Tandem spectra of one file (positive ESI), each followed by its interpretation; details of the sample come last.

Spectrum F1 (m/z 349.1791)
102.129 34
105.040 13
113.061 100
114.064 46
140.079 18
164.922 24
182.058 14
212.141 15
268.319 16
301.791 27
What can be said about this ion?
By mass alone: 113.061 C6H9O2+, 102.129 C6H16N+. No formula scored well. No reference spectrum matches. The spectrum may be mixed. RT 12.8 min. Collision energy 40.

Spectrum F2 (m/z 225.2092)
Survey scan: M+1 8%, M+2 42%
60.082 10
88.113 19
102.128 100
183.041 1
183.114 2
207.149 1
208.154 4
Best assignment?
By mass alone: 102.128 C6H16N+, 88.113 C5H14N+, 60.082 C3H10N+. No formula scored well. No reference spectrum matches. RT 12.5 min. Collision energy 40.

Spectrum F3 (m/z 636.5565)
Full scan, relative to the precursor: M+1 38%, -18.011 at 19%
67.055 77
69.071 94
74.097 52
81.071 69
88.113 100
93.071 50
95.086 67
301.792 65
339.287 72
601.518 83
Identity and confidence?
Tentative composition C39H74NO5+. Confidence 0.79. RT 12.3 min. Collision energy 40.
Assigned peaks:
  67.055 C5H7+
  69.071 C5H9+
  81.071 C6H9+
  93.071 C7H9+
  95.086 C7H11+

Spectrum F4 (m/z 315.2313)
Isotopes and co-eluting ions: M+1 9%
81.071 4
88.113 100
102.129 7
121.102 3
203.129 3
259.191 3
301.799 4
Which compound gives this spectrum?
By mass alone: 102.129 C6H16N+, 88.113 C5H14N+. No formula scored well. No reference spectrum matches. RT 12.6 min. Collision energy 40.

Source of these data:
Mass spectrometer: Thermo Q Exactive HF hybrid Orbitrap
Run type: blank
Dataset: Evolutionary genomics identifies host-directed therapeutics to treat intracellular bacterial infections
Repository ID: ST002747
